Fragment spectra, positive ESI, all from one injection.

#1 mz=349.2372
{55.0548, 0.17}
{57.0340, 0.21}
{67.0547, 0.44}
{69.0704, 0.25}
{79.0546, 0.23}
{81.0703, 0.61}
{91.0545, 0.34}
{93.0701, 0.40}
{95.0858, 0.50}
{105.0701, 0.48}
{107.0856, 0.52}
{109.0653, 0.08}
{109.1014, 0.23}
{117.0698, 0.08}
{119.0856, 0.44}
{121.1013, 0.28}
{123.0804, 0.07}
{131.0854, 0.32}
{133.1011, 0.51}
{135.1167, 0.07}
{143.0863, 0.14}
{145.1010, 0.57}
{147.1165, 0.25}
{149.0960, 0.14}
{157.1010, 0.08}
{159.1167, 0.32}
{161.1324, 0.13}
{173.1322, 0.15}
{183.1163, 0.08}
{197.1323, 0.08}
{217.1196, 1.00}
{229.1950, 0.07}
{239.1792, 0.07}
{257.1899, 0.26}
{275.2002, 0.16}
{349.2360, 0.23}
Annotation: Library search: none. No confident formula. Fragments with one fitting formula: 173.1322 C13H17+, 161.1324 C12H17+, 159.1167 C12H15+, 157.1010 C12H13+, 147.1165 C11H15+, 145.1010 C11H13+, 143.0863 C11H11+, 131.0854 C10H11+, 123.0804 C8H11O+, 119.0856 C9H11+, 117.0698 C9H9+, 109.1014 C8H13+, 109.0653 C7H9O+, 107.0856 C8H11+, 105.0701 C8H9+, 95.0858 C7H11+, 93.0701 C7H9+, 91.0545 C7H7+, 81.0703 C6H9+, 79.0546 C6H7+, 69.0704 C5H9+, 67.0547 C5H7+, 57.0340 C3H5O+, 55.0548 C4H7+. Often a marker: 91.0545 (benzyl or tropylium); isomers are possible. tR 4.2 min.

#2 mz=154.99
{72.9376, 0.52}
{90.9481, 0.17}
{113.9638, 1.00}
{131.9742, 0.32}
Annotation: Reads as inorganic or metal-containing ion. (p = 0.80). tR 4.3 min.

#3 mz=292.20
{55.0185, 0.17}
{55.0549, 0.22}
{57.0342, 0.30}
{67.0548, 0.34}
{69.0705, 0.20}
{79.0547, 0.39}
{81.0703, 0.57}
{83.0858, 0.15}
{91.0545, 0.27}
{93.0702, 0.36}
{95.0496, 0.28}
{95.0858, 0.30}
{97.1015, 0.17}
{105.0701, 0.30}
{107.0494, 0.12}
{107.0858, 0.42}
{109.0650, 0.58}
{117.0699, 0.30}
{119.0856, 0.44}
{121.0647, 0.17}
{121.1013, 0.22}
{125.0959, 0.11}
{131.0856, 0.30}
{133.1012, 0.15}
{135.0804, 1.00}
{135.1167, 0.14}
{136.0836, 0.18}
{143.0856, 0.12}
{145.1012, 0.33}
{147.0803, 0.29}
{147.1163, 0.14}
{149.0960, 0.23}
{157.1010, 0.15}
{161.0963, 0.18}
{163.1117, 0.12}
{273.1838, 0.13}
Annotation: Tentative composition C18H27O3+. The selected precursor is its M+1 isotope peak. (p = 0.70). tR 4.3 min.

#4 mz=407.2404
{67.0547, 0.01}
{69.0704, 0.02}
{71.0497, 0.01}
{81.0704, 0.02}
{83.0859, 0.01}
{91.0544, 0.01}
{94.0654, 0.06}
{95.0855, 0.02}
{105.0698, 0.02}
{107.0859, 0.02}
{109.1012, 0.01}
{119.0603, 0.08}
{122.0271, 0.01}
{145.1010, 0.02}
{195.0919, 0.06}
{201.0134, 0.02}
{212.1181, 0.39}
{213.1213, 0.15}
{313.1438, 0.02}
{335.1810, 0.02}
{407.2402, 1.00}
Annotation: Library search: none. No confident formula. Fragments with one fitting formula: 119.0603 C7H7N2+, 95.0855 C7H11+, 94.0654 C6H8N+, 81.0704 C6H9+. tR 4.3 min.

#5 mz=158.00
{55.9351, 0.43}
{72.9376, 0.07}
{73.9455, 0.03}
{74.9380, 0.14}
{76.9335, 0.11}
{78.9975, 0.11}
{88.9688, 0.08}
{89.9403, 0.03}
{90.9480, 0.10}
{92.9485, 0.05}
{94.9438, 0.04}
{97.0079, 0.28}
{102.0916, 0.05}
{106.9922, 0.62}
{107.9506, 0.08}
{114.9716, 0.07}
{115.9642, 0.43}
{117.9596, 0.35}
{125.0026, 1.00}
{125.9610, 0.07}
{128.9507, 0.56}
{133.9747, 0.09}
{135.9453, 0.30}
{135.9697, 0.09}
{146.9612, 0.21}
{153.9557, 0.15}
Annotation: Reads as inorganic or metal-containing ion. (p = 0.80). tR 4.3 min.

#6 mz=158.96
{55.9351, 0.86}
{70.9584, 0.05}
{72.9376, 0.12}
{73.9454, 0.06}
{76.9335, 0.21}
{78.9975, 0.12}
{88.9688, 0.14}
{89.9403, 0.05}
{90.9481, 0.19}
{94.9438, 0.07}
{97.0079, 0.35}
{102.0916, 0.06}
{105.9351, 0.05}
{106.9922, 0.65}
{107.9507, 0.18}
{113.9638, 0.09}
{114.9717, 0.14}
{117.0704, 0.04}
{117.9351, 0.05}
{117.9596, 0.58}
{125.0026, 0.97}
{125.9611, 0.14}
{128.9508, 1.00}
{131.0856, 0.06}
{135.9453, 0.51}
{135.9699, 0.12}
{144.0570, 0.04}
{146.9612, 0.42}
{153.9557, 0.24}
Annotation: Reads as inorganic or metal-containing ion. (p = 0.80). tR 4.3 min.

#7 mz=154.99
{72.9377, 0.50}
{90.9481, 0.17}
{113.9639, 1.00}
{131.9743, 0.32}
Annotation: Reads as inorganic or metal-containing ion. (p = 0.80). tR 4.3 min.

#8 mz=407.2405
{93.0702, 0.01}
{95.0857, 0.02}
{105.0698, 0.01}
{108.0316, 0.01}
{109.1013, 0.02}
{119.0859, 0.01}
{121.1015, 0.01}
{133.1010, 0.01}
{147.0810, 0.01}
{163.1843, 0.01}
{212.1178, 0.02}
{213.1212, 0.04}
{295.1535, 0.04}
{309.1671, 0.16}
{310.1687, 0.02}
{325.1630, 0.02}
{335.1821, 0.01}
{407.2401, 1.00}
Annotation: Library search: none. No confident formula. Fragments with one fitting formula: 119.0859 C9H11+, 109.1013 C8H13+, 105.0698 C8H9+, 95.0857 C7H11+, 93.0702 C7H9+. tR 4.3 min.

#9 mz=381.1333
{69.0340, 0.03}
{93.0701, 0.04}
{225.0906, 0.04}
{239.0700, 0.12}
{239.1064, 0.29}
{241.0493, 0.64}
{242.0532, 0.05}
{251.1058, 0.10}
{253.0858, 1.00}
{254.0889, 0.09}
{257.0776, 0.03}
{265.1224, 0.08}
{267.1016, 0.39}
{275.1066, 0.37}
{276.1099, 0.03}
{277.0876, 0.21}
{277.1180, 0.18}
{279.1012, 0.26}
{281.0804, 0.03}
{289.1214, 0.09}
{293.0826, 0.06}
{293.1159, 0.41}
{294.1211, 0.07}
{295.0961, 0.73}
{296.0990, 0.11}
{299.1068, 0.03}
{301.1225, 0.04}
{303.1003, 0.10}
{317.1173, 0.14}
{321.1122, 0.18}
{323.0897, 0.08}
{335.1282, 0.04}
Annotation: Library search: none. No confident formula. tR 4.3 min.

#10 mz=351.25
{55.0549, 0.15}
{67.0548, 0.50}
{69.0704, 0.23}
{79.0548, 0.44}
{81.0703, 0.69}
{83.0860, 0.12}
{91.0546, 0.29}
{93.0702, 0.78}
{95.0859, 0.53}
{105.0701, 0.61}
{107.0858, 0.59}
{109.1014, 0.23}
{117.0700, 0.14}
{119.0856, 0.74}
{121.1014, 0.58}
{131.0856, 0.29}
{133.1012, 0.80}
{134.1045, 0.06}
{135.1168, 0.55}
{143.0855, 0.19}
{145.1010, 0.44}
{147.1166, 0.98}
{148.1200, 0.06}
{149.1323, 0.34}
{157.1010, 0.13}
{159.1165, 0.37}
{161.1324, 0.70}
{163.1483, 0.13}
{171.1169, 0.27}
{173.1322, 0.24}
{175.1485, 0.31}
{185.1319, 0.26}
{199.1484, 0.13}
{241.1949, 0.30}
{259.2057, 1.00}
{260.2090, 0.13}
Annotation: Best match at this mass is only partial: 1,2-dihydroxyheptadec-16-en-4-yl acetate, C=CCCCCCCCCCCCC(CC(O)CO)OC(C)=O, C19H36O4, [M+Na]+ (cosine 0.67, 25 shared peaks). No confident formula. Fragments with one fitting formula: 149.1323 C11H17+, 147.1166 C11H15+, 145.1010 C11H13+, 143.0855 C11H11+, 131.0856 C10H11+, 119.0856 C9H11+, 117.0700 C9H9+, 109.1014 C8H13+, 107.0858 C8H11+, 105.0701 C8H9+, 95.0859 C7H11+, 93.0702 C7H9+, 91.0546 C7H7+, 83.0860 C6H11+, 81.0703 C6H9+, 79.0548 C6H7+, 69.0704 C5H9+, 67.0548 C5H7+, 55.0549 C4H7+. Often a marker: 91.0546 (benzyl or tropylium); isomers are possible. tR 4.3 min.

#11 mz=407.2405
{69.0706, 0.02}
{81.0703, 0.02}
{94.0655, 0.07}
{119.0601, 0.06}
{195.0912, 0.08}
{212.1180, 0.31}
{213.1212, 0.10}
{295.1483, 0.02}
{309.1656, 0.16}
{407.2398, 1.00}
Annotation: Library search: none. No confident formula. Fragments with one fitting formula: 119.0601 C7H7N2+, 94.0655 C6H8N+, 81.0703 C6H9+, 69.0706 C5H9+. tR 4.3 min.

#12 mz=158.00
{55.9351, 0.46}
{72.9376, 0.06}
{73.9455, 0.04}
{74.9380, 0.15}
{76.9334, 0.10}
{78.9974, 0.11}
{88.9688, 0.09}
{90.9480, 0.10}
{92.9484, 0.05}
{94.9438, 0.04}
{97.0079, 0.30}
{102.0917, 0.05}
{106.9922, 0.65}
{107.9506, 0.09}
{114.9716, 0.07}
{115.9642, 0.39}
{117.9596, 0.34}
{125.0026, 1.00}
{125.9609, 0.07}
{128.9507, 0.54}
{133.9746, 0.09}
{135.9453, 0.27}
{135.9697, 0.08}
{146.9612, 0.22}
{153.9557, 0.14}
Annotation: Reads as inorganic or metal-containing ion. (p = 0.80). tR 4.3 min.

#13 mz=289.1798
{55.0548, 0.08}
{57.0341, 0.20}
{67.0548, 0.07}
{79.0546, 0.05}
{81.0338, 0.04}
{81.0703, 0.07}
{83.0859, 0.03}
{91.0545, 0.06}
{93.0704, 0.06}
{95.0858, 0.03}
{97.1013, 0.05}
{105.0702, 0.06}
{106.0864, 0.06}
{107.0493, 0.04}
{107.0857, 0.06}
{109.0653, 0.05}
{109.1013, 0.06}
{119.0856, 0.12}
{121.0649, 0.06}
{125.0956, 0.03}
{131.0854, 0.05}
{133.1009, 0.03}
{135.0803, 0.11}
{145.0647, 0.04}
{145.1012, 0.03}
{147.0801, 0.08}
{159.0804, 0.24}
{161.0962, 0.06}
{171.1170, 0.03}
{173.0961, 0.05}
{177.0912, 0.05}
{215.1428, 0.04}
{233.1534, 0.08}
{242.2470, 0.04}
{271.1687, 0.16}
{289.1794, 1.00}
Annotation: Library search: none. No confident formula. Fragments with one fitting formula: 171.1170 C13H15+, 145.1012 C11H13+, 131.0854 C10H11+, 121.0649 C8H9O+, 119.0856 C9H11+, 109.1013 C8H13+, 109.0653 C7H9O+, 107.0857 C8H11+, 107.0493 C7H7O+, 105.0702 C8H9+, 97.1013 C7H13+, 95.0858 C7H11+, 93.0704 C7H9+, 91.0545 C7H7+, 83.0859 C6H11+, 81.0703 C6H9+, 81.0338 C5H5O+, 79.0546 C6H7+, 67.0548 C5H7+, 57.0341 C3H5O+, 55.0548 C4H7+. Often a marker: 91.0545 (benzyl or tropylium); isomers are possible. tR 4.3 min.

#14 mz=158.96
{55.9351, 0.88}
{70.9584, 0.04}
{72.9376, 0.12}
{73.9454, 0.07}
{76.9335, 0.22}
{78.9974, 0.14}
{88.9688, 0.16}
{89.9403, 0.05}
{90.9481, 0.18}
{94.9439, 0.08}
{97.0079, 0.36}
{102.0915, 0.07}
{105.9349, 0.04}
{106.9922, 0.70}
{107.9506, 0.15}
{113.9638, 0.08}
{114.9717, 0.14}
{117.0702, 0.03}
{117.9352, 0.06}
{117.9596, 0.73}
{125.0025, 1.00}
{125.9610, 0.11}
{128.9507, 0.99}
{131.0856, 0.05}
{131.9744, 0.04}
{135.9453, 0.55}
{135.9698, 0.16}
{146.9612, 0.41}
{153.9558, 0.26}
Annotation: Reads as inorganic or metal-containing ion. (p = 0.80). tR 4.4 min.

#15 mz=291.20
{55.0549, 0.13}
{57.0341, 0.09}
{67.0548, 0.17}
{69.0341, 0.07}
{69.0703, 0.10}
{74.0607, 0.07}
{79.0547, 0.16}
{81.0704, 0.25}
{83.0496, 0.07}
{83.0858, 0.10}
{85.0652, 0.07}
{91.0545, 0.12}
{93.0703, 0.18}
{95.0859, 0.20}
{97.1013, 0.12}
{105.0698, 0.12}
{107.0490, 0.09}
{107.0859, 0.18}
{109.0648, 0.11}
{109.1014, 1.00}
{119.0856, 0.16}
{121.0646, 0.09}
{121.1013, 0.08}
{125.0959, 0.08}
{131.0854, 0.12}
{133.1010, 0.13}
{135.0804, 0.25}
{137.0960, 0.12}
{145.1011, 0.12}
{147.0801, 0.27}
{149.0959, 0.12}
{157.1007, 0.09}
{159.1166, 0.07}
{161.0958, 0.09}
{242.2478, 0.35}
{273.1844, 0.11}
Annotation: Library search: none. No confident formula. Fragments with one fitting formula: 97.1013 C7H13+, 91.0545 C7H7+, 85.0652 C5H9O+, 83.0858 C6H11+, 83.0496 C5H7O+, 81.0704 C6H9+, 79.0547 C6H7+, 74.0607 C3H8NO+, 69.0703 C5H9+, 69.0341 C4H5O+, 67.0548 C5H7+, 57.0341 C3H5O+, 55.0549 C4H7+. tR 4.4 min.

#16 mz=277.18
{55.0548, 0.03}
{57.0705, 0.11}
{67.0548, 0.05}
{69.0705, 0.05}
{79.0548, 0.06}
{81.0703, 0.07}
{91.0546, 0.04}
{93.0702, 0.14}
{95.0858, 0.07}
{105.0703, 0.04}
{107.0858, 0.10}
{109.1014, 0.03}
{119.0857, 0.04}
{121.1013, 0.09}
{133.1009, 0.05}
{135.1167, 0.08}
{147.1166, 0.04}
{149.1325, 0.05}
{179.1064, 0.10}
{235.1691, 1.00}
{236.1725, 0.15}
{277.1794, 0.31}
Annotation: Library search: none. No confident formula. Fragments with one fitting formula: 107.0858 C8H11+, 95.0858 C7H11+, 93.0702 C7H9+, 81.0703 C6H9+, 79.0548 C6H7+, 57.0705 C4H9+. tR 4.4 min.

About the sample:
Species: Euphorbiaceae
Acquired on: Q-Exactive Plus
Preparation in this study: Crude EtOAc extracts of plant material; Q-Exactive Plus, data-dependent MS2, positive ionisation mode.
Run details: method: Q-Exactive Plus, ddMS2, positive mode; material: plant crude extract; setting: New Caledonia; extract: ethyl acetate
Project: New Caledonian Euphorbiaceae part1
Keywords: euphorbiaceae, new-caledonia
